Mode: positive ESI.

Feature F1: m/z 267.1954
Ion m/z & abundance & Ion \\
81.0705 & 209 & C6H9+ \\
93.0704 & 222 & C7H9+ \\
95.0861 & 357 & C7H11+ \\
107.0860 & 210 & C8H11+ \\
109.0653 & 352 & C7H9O+ \\
109.1015 & 259 & C8H13+ \\
119.0858 & 213 & C9H11+ \\
121.1016 & 242 & C9H13+ \\
133.1013 & 261 & C10H13+ \\
147.1172 & 195 & C11H15+ \\
149.0596 & 231 &  \\
151.1123 & 205 & C10H15O+ \\
161.0964 & 173 &  \\
175.1118 & 168 &  \\
179.1436 & 203 & C12H19O+ (loss of C4H8O2) \\
191.1071 & 358 &  \\
193.1228 & 182 & C12H17O2+ (loss of C4H10O) \\
207.1174 & 190 &  \\
221.1325 & 165 &  \\
235.1331 & 1000 &  \\
249.1296 & 194 &  \\
249.1848 & 267 & C16H25O2+ (loss of H2O) \\
Assignment: Ion C16H27O3+, likely [M+H]+ of C16H26O3; structure open. Confidence 0.76. Retention 10.0 min.

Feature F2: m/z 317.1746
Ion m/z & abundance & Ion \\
95.0861 & 210 & C7H11+ \\
107.0860 & 195 & C8H11+ \\
119.0860 & 202 & C9H11+ \\
133.1012 & 211 & C10H13+ \\
157.1012 & 210 & C12H13+ \\
171.1167 & 247 & C13H15+ \\
183.1168 & 247 & C14H15+ \\
197.1329 & 269 & C15H17+ \\
211.1483 & 265 & C16H19+ \\
215.1071 & 199 & C14H15O2+ \\
225.1277 & 183 & C16H17O+ (loss of C3H8O3) \\
229.1227 & 184 & C15H17O2+ (loss of C4H8O2) \\
239.1437 & 267 & C17H19O+ (loss of C2H6O3) \\
243.1383 & 191 & C16H19O2+ (loss of C3H6O2) \\
253.1586 & 192 & C18H21O+ (loss of CH2O2 + H2O) \\
257.1175 & 288 & C16H17O3+ (loss of C3H8O) \\
257.1535 & 585 & C17H21O2+ (loss of C2H4O2) \\
271.1698 & 362 & C18H23O2+ (loss of CH2O2) \\
285.1493 & 183 & C18H21O3+ (loss of CH4O) \\
299.1644 & 536 & C19H23O3+ (loss of H2O) \\
299.2007 & 242 &  \\
317.1751 & 1000 & C19H25O4+ (precursor) \\
Assignment: Ion C19H25O4+, likely [M+H]+ of C19H24O4; structure open. Confidence 0.73. Retention 9.4 min.

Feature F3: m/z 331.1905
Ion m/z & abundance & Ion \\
81.0706 & 583 & C6H9+ \\
95.0861 & 577 & C7H11+ \\
109.1016 & 432 & C8H13+ \\
121.1015 & 725 & C9H13+ \\
123.1171 & 365 & C9H15+ \\
133.1013 & 370 & C10H13+ \\
135.1170 & 601 & C10H15+ \\
136.1203 & 418 &  \\
183.1170 & 367 & C14H15+ \\
211.1485 & 608 & C16H19+ \\
218.1984 & 1000 &  \\
225.1640 & 525 & C17H21+ \\
229.1222 & 386 & C15H17O2+ \\
236.2093 & 804 &  \\
253.1594 & 363 & C18H21O+ (loss of C2H6O3) \\
257.1536 & 485 & C17H21O2+ (loss of C3H6O2) \\
271.1696 & 539 & C18H23O2+ (loss of C2H4O2) \\
282.2145 & 361 &  \\
285.1849 & 654 & C19H25O2+ (loss of CH2O2) \\
299.1646 & 368 & C19H23O3+ (loss of CH4O) \\
313.1804 & 488 & C20H25O3+ (loss of H2O) \\
331.1904 & 869 & C20H27O4+ (precursor) \\
Assignment: The ion is C20H27O4+. Confidence 0.99. Retention 10.1 min.
Chance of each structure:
Gibberellin A9 methyl ester, C=C1CC23CC1CCC2C12CCCC(C)(C(=O)O1)C2C3C(=O)OC as [M+H]+: 0.15
C=C1CC23CC1CCC2C1=CCCC(C)(C(=O)O)C1C3C(=O)OC as [M+H]+: 0.14
C=C1CC23CC1CCC2C12CCC(OC1=O)C(C)C2C3C(=O)OC as [M+H]+: 0.11
COC(=O)C1(C)CCCC2(C)C1CCC13CC(CCC12)C(=O)OC3=O as [M+H-H2O]+: 0.05
none of these: 0.55

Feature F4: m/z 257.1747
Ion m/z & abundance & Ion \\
81.0705 & 135 & C6H9+ \\
83.0861 & 55 & C6H11+ \\
91.0547 & 57 & C7H7+ \\
93.0704 & 49 & C7H9+ \\
95.0860 & 212 & C7H11+ \\
97.0652 & 54 & C6H9O+ \\
105.0703 & 95 & C8H9+ \\
107.0859 & 40 & C8H11+ \\
119.0858 & 154 & C9H11+ \\
121.1014 & 60 & C9H13+ \\
123.0806 & 106 & C8H11O+ \\
133.1012 & 135 & C10H13+ \\
135.1169 & 72 & C10H15+ \\
137.1325 & 104 & C10H17+ \\
147.1168 & 81 & C11H15+ \\
161.1324 & 659 & C12H17+ (loss of C2H8O4) \\
171.1168 & 163 & C13H15+ (loss of CH10O4) \\
179.1430 & 368 & C12H19O+ (loss of C2H6O3) \\
189.1273 & 255 & C13H17O+ (loss of CH8O3) \\
207.1380 & 171 & C13H19O2+ (loss of CH6O2) \\
225.1484 & 152 & C13H21O3+ (loss of CH4O) \\
243.1590 & 1000 & C13H23O4+ (loss of CH2) \\
Assignment: A weak lead: FA 13:2;O2 methyl ester, C14H24O4, [M+H]+. Confidence 0.56. Retention 9.6 min.

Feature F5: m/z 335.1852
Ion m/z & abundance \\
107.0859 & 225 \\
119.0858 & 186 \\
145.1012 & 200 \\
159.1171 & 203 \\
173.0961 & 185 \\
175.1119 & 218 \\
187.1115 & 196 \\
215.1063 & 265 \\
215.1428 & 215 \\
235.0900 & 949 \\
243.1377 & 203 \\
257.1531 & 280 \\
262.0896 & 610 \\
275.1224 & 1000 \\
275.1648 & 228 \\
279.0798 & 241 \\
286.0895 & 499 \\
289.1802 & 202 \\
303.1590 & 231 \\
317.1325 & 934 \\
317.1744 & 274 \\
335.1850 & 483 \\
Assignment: Tentative composition C19H27O5+. Retention 9.2 min.

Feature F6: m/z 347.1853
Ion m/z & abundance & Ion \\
107.0859 & 275 & C8H11+ \\
119.0858 & 330 & C9H11+ \\
121.1014 & 300 & C9H13+ \\
157.1010 & 301 & C12H13+ \\
159.1168 & 274 & C12H15+ \\
171.1170 & 333 & C13H15+ \\
173.0959 & 311 & C12H13O+ \\
185.1324 & 262 & C14H17+ \\
213.1272 & 333 & C15H17O+ \\
227.1069 & 285 & C15H15O2+ \\
227.1423 & 349 &  \\
241.1227 & 270 & C16H17O2+ \\
241.1580 & 267 &  \\
255.1386 & 348 & C17H19O2+ (loss of C3H8O3) \\
269.1533 & 458 &  \\
287.1276 & 293 &  \\
287.1643 & 360 & C18H23O3+ (loss of C2H4O2) \\
301.1802 & 356 & C19H25O3+ (loss of CH2O2) \\
315.1589 & 433 &  \\
329.1742 & 506 &  \\
329.2123 & 289 &  \\
347.1851 & 1000 & C20H27O5+ (precursor) \\
Assignment: The ion is C20H27O5+. Confidence 1.00. Retention 9.4 min.

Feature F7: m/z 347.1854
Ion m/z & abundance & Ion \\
83.0497 & 365 & C5H7O+ \\
105.0704 & 335 & C8H9+ \\
107.0859 & 380 & C8H11+ \\
119.0859 & 454 & C9H11+ \\
121.1014 & 369 & C9H13+ \\
145.1013 & 418 & C11H13+ \\
157.1014 & 424 & C12H13+ \\
159.1170 & 409 & C12H15+ \\
171.1171 & 394 & C13H15+ \\
185.1327 & 366 & C14H17+ \\
199.1124 & 429 & C14H15O+ \\
213.1276 & 360 & C15H17O+ \\
227.1070 & 373 & C15H15O2+ \\
227.1424 & 476 &  \\
255.1386 & 605 & C17H19O2+ (loss of C3H8O3) \\
269.1541 & 426 & C18H21O2+ (loss of C2H6O3) \\
273.1488 & 402 & C17H21O3+ (loss of C3H6O2) \\
287.1647 & 636 & C18H23O3+ (loss of C2H4O2) \\
315.1595 & 738 & C19H23O4+ (loss of CH4O) \\
329.1742 & 509 &  \\
329.2113 & 768 &  \\
347.1852 & 1000 & C20H27O5+ (precursor) \\
Assignment: The ion is C20H27O5+. Confidence 1.00. Retention 9.9 min.

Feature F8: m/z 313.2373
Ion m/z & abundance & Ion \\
81.0706 & 695 & C6H9+ \\
95.0862 & 864 & C7H11+ \\
107.0858 & 453 & C8H11+ \\
109.1016 & 516 & C8H13+ \\
116.0532 & 685 &  \\
119.0858 & 500 & C9H11+ \\
121.1015 & 813 & C9H13+ \\
133.1013 & 402 & C10H13+ \\
135.1171 & 917 & C10H15+ \\
179.9971 & 1000 &  \\
211.1116 & 493 &  \\
217.1949 & 427 & C16H25+ (loss of C2H8O4) \\
225.1274 & 429 &  \\
239.0836 & 699 &  \\
239.1071 & 366 &  \\
239.1431 & 608 &  \\
253.1225 & 831 &  \\
253.1591 & 585 &  \\
267.1743 & 369 &  \\
281.1546 & 374 &  \\
295.1698 & 527 &  \\
295.2280 & 718 & C18H31O3+ (loss of H2O) \\
Assignment: The ion is C18H33O4+. Confidence 0.99. Retention 10.1 min.

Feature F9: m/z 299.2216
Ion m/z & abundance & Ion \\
81.0704 & 210 & C6H9+ \\
95.0860 & 232 & C7H11+ \\
105.0704 & 168 & C8H9+ \\
107.0859 & 170 & C8H11+ \\
109.1017 & 165 & C8H13+ \\
119.0857 & 218 & C9H11+ \\
121.1013 & 211 & C9H13+ \\
157.1010 & 169 & C12H13+ \\
171.1169 & 212 &  \\
175.0155 & 612 &  \\
197.1328 & 177 & C15H17+ \\
199.1117 & 175 &  \\
225.1279 & 204 &  \\
229.0628 & 255 &  \\
235.2055 & 232 & C16H27O+ (loss of CH2O2 + H2O) \\
239.1062 & 177 &  \\
239.1428 & 352 &  \\
243.1015 & 676 &  \\
253.1586 & 159 &  \\
263.2006 & 1000 & C17H27O2+ (loss of 2 H2O) \\
267.1379 & 181 &  \\
281.1542 & 173 &  \\
Assignment: Ion C17H31O4+, likely [M+H]+ of C17H30O4; structure open. Confidence 0.82. Retention 9.9 min.

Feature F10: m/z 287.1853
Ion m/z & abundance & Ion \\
81.0705 & 200 & C6H9+ \\
95.0862 & 200 & C7H11+ \\
97.0653 & 213 & C6H9O+ \\
109.1016 & 169 & C8H13+ \\
133.1013 & 195 & C10H13+ \\
145.1011 & 215 & C11H13+ \\
153.1275 & 579 & C10H17O+ \\
157.1015 & 194 & C12H13+ \\
159.1171 & 320 & C12H15+ \\
171.1170 & 190 & C13H15+ \\
177.1276 & 354 & C12H17O+ \\
185.1327 & 184 & C14H17+ \\
187.1118 & 340 & C13H15O+ \\
199.1118 & 168 & C14H15O+ (loss of CH12O4) \\
205.1224 & 557 & C13H17O2+ (loss of C2H10O3) \\
213.1267 & 189 &  \\
223.1318 & 485 &  \\
227.1066 & 312 &  \\
227.1436 & 331 &  \\
229.1223 & 294 &  \\
241.1419 & 1000 &  \\
269.1541 & 353 &  \\
Assignment: Ion C15H27O5+, likely [M+H]+ of C15H26O5; structure open. Confidence 0.94. Retention 9.5 min.

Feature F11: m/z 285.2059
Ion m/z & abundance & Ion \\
81.0705 & 288 & C6H9+ \\
93.0706 & 192 & C7H9+ \\
95.0496 & 206 & C6H7O+ \\
95.0861 & 311 & C7H11+ \\
107.0858 & 210 & C8H11+ \\
109.0653 & 220 & C7H9O+ \\
109.1016 & 184 & C8H13+ \\
119.0858 & 237 & C9H11+ \\
121.1015 & 179 & C9H13+ \\
133.1012 & 240 & C10H13+ \\
157.1013 & 177 &  \\
183.1165 & 218 & C14H15+ \\
197.1324 & 246 & C15H17+ (loss of CH12O4) \\
211.1126 & 188 &  \\
225.0909 & 197 &  \\
225.1276 & 373 &  \\
229.1230 & 181 &  \\
235.1692 & 750 & C15H23O2+ (loss of CH6O2) \\
239.1434 & 225 &  \\
243.1385 & 188 &  \\
253.1801 & 1000 & C15H25O3+ (loss of CH4O) \\
267.1390 & 188 &  \\
Assignment: Ion C16H29O4+, likely [M+H]+ of C16H28O4; structure open. Confidence 0.80. Retention 9.8 min.

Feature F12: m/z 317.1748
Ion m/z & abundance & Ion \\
81.0705 & 246 & C6H9+ \\
95.0862 & 297 & C7H11+ \\
119.0857 & 195 & C9H11+ \\
121.1014 & 203 & C9H13+ \\
133.1016 & 201 & C10H13+ \\
145.1014 & 193 & C11H13+ \\
183.1170 & 203 & C14H15+ \\
197.1324 & 232 & C15H17+ \\
211.1126 & 215 & C15H15O+ \\
211.1476 & 220 &  \\
215.1073 & 200 & C14H15O2+ \\
218.1987 & 269 &  \\
225.1634 & 214 &  \\
229.1225 & 246 & C15H17O2+ (loss of C4H8O2) \\
239.1432 & 208 & C17H19O+ (loss of C2H6O3) \\
253.1587 & 196 & C18H21O+ (loss of CH2O2 + H2O) \\
257.1173 & 196 & C16H17O3+ (loss of C3H8O) \\
257.1543 & 401 & C17H21O2+ (loss of C2H4O2) \\
271.1698 & 527 & C18H23O2+ (loss of CH2O2) \\
281.2669 & 754 &  \\
299.1647 & 315 & C19H23O3+ (loss of H2O) \\
317.1752 & 1000 & C19H25O4+ (precursor) \\
Assignment: The ion is C19H25O4+. Confidence 1.00. Retention 9.0 min.

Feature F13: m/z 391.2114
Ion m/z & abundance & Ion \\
107.0859 & 66 & C8H11+ \\
119.0858 & 76 & C9H11+ \\
133.1012 & 66 & C10H13+ \\
145.1014 & 67 & C11H13+ \\
149.0235 & 1000 & C8H5O3+ \\
157.1019 & 68 & C12H13+ \\
167.0339 & 82 & C8H7O4+ \\
181.1224 & 84 & C11H17O2+ \\
209.1171 & 131 & C12H17O3+ \\
225.1271 & 62 &  \\
239.1072 & 71 &  \\
253.1223 & 79 &  \\
285.1482 & 71 &  \\
313.1432 & 63 &  \\
313.1803 & 64 & C20H25O3+ (loss of C2H6O3) \\
331.1532 & 75 &  \\
331.1915 & 64 & C20H27O4+ (loss of C2H4O2) \\
341.1745 & 68 &  \\
359.1466 & 72 &  \\
359.1856 & 68 & C21H27O5+ (loss of CH4O) \\
373.2007 & 98 &  \\
391.2137 & 64 & C22H31O6+ (precursor) \\
Assignment: Ion C22H31O6+, likely [M+H]+ of C22H30O6; structure open. Confidence 0.87. Retention 9.3 min.
Chance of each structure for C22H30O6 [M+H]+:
C=C1CC23CC1CCC2C12CCC(OCOC)C(C)(C(=O)O1)C2C3C(=O)OC: 0.06
C=C1CC23CC1(O)CCC2C1(C=O)CCCC(C)(C(=O)OC)C1C3C(=O)OC: 0.04
C=C1CC23CC1CCC2C1(C=O)CC(O)CC(C)(C(=O)OC)C1C3C(=O)OC: 0.04
Picrasin D, COC1=CC(C)C2CC3OC(=O)CC4C(C)C5OCOC5C(C2(C)C1=O)C34C: 0.03
none of these: 0.83

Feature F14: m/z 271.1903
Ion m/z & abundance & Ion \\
81.0705 & 100 & C6H9+ \\
83.0861 & 65 & C6H11+ \\
91.0547 & 63 & C7H7+ \\
93.0704 & 119 & C7H9+ \\
95.0860 & 176 & C7H11+ \\
105.0702 & 62 & C8H9+ \\
107.0859 & 61 & C8H11+ \\
109.1015 & 123 & C8H13+ \\
119.0857 & 233 & C9H11+ \\
121.1014 & 75 & C9H13+ \\
123.0806 & 99 & C8H11O+ \\
133.1012 & 126 & C10H13+ \\
137.0961 & 141 & C9H13O+ \\
147.1168 & 73 & C11H15+ \\
151.1481 & 68 & C11H19+ \\
175.1481 & 530 & C13H19+ (loss of C2H8O4) \\
185.1325 & 129 & C14H17+ (loss of CH10O4) \\
193.1587 & 267 & C13H21O+ (loss of C2H6O3) \\
203.1431 & 169 & C14H19O+ (loss of CH8O3) \\
221.1535 & 283 & C14H21O2+ (loss of CH6O2) \\
239.1639 & 140 &  \\
257.1746 & 1000 &  \\
Assignment: The ion is C15H27O4+. Confidence 1.00. Retention 10.0 min.

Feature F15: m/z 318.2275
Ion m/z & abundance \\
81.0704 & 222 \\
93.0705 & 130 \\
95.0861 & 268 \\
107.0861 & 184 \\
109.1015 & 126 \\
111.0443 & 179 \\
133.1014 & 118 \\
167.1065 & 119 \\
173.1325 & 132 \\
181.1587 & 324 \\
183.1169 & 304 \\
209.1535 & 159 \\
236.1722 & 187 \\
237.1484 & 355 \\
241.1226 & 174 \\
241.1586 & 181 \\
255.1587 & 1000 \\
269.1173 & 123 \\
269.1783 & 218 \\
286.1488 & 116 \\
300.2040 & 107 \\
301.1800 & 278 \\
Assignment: Tentative composition C16H32NO5+. Retention 10.1 min.

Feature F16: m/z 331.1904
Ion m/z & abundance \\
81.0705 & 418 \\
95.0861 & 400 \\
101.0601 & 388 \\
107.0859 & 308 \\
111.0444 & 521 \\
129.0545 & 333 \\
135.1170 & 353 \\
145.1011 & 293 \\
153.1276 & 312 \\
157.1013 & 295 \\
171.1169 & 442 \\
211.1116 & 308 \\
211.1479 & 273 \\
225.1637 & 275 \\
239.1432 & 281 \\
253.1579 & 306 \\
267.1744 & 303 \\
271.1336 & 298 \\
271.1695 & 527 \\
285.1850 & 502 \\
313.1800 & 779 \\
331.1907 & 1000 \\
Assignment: Neutral losses: H2O to 313.1800, CH2O2 to 285.1850, C2H4O2 to 271.1695, CH2O2 + H2O to 267.1744. Fragments with one fitting formula: 171.1169 C13H15+, 157.1013 C12H13+, 153.1276 C10H17O+, 145.1011 C11H13+, 135.1170 C10H15+, 111.0444 C6H7O2+, 107.0859 C8H11+, 101.0601 C5H9O2+, 95.0861 C7H11+, 81.0705 C6H9+. Retention 9.8 min.

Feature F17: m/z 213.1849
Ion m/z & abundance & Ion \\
79.0549 & 97 & C6H7+ \\
81.0705 & 656 & C6H9+ \\
83.0861 & 249 & C6H11+ \\
88.0764 & 107 &  \\
93.0703 & 336 & C7H9+ \\
95.0860 & 973 & C7H11+ \\
97.1016 & 150 & C7H13+ \\
99.0810 & 85 & C6H11O+ \\
105.0704 & 73 & C8H9+ \\
107.0859 & 356 & C8H11+ \\
109.1016 & 195 & C8H13+ \\
121.1016 & 363 &  \\
135.1169 & 278 & C10H15+ (loss of C3H10O2) \\
137.1330 & 92 & C10H17+ (loss of C3H8O2) \\
149.1326 & 180 & C11H17+ (loss of C2H8O2) \\
157.1014 & 110 &  \\
159.1170 & 81 &  \\
171.1169 & 145 &  \\
177.1637 & 257 & C13H21+ (loss of 2 H2O) \\
185.0959 & 74 &  \\
195.1172 & 78 &  \\
213.1845 & 1000 & C13H25O2+ (precursor) \\
Assignment: Ion C13H25O2+, likely [M+H]+ of C13H24O2; structure open. Confidence 0.89. Retention 9.5 min.

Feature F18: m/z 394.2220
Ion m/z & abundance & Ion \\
107.0858 & 329 & C8H11+ \\
119.0859 & 269 & C9H11+ \\
157.1010 & 257 & C12H13+ \\
243.1382 & 261 & C16H19O2+ \\
253.1587 & 302 & C18H21O+ \\
257.1544 & 377 & C17H21O2+ \\
271.1696 & 459 & C18H23O2+ \\
281.1534 & 414 &  \\
285.1487 & 407 & C18H21O3+ \\
299.1642 & 760 & C19H23O3+ (loss of C2H9NO3) \\
313.1801 & 481 & C20H25O3+ (loss of CH7NO3) \\
317.1388 & 264 & C18H21O5+ (loss of C3H11NO) \\
317.1750 & 476 & C19H25O4+ (loss of C2H7NO2) \\
327.1597 & 558 & C20H23O4+ (loss of CH9NO2) \\
331.1904 & 748 & C20H27O4+ (loss of CH5NO2) \\
341.1758 & 414 & C21H25O4+ (loss of 2 H2O + NH3) \\
345.1329 & 319 &  \\
345.1702 & 829 & C20H25O5+ (loss of CH7NO) \\
359.1851 & 1000 &  \\
377.1572 & 362 &  \\
377.1962 & 931 & C21H29O6+ (loss of NH3) \\
394.2243 & 280 & C21H32NO6+ (precursor) \\
Assignment: Ion C21H32NO6+, likely [M+NH4]+ of C21H28O6; structure open. Confidence 0.97. Retention 9.0 min.

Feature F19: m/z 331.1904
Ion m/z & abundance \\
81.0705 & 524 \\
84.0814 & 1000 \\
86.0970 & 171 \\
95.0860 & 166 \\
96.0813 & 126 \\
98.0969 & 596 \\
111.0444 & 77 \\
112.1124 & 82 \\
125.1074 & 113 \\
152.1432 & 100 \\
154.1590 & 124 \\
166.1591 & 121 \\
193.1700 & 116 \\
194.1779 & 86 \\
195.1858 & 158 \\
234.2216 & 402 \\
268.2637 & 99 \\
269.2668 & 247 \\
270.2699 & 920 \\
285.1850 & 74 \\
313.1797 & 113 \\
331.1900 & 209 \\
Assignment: Fragments with one fitting formula: 166.1591 C11H20N+, 154.1590 C10H20N+, 125.1074 C7H13N2+, 112.1124 C7H14N+, 111.0444 C6H7O2+, 98.0969 C6H12N+, 96.0813 C6H10N+, 95.0860 C7H11+, 86.0970 C5H12N+, 84.0814 C5H10N+, 81.0705 C6H9+. Commonly read as 86.0970 (leucine or isoleucine immonium), 84.0814 (lysine or pipecolate immonium), though other structures fit. Retention 9.7 min.

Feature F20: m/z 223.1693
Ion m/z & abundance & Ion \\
79.0548 & 146 & C6H7+ \\
81.0705 & 203 & C6H9+ \\
93.0703 & 168 & C7H9+ \\
95.0860 & 197 & C7H11+ \\
97.0652 & 194 & C6H9O+ \\
105.0700 & 133 & C8H9+ \\
107.0857 & 241 & C8H11+ \\
121.1018 & 279 & C9H13+ \\
131.0855 & 201 &  \\
133.1012 & 461 & C10H13+ (loss of C4H10O2) \\
135.0807 & 167 & C9H11O+ (loss of C5H12O) \\
145.1013 & 213 & C11H13+ (loss of C3H10O2) \\
149.0233 & 1000 &  \\
149.0962 & 185 & C10H13O+ (loss of C4H10O) \\
159.1170 & 193 & C12H15+ (loss of C2H8O2) \\
163.1115 & 301 & C11H15O+ (loss of C3H8O) \\
163.1484 & 199 & C12H19+ (loss of C2H4O2) \\
177.0545 & 230 &  \\
177.1273 & 150 & C12H17O+ (loss of C2H6O) \\
187.1481 & 329 & C14H19+ (loss of 2 H2O) \\
205.1587 & 152 & C14H21O+ (loss of H2O) \\
223.1694 & 332 & C14H23O2+ (precursor) \\
Assignment: The ion is C14H23O2+. Confidence 1.00. Retention 9.3 min.

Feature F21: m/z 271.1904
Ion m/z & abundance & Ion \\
81.0705 & 54 & C6H9+ \\
93.0704 & 36 &  \\
95.0861 & 75 & C7H11+ \\
105.0704 & 36 &  \\
107.0860 & 42 & C8H11+ \\
109.0652 & 42 & C7H9O+ \\
109.1016 & 46 & C8H13+ \\
119.0858 & 89 & C9H11+ \\
123.0807 & 107 & C8H11O+ \\
133.1013 & 55 & C10H13+ \\
137.0962 & 58 & C9H13O+ \\
147.1169 & 40 &  \\
161.1326 & 37 &  \\
175.1482 & 233 & C13H19+ (loss of C2H8O4) \\
185.1327 & 143 & C14H17+ (loss of CH10O4) \\
193.1588 & 134 & C13H21O+ (loss of C2H6O3) \\
203.1431 & 140 & C14H19O+ (loss of CH8O3) \\
211.1122 & 36 &  \\
213.1275 & 46 &  \\
221.1537 & 1000 & C14H21O2+ (loss of CH6O2) \\
239.1642 & 498 & C14H23O3+ (loss of CH4O) \\
257.1747 & 176 & C14H25O4+ (loss of CH2) \\
Assignment: A weak lead: FA 14:2;O2 methyl ester, C15H26O4, [M+H]+. Confidence 0.53. Retention 9.8 min.

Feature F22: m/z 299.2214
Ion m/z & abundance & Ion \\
79.0549 & 528 & C6H7+ \\
81.0705 & 832 & C6H9+ \\
93.0704 & 652 & C7H9+ \\
95.0861 & 1000 & C7H11+ \\
105.0703 & 688 & C8H9+ \\
107.0860 & 692 & C8H11+ \\
119.0858 & 807 & C9H11+ \\
121.1013 & 623 & C9H13+ \\
133.1014 & 841 & C10H13+ \\
147.1171 & 631 & C11H15+ \\
197.1324 & 819 & C15H17+ \\
211.1119 & 542 &  \\
211.1479 & 538 & C16H19+ (loss of CH12O4) \\
225.1271 & 878 &  \\
239.1078 & 590 &  \\
239.1451 & 970 &  \\
263.2010 & 829 & C17H27O2+ (loss of 2 H2O) \\
267.1387 & 547 &  \\
281.1532 & 548 &  \\
281.1898 & 553 &  \\
282.2792 & 696 &  \\
299.2247 & 533 & C17H31O4+ (precursor) \\
Assignment: A weak lead: FA 16:2;O2 methyl ester, C17H30O4, [M+H]+. This scan alone may not settle the call. Confidence 0.51. Retention 10.0 min.

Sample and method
Source given for the study: environmental samples
Instrument: Q Exactive
Preparation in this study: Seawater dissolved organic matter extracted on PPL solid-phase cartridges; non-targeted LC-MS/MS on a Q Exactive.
Extract: PPL solid-phase extraction
Setting: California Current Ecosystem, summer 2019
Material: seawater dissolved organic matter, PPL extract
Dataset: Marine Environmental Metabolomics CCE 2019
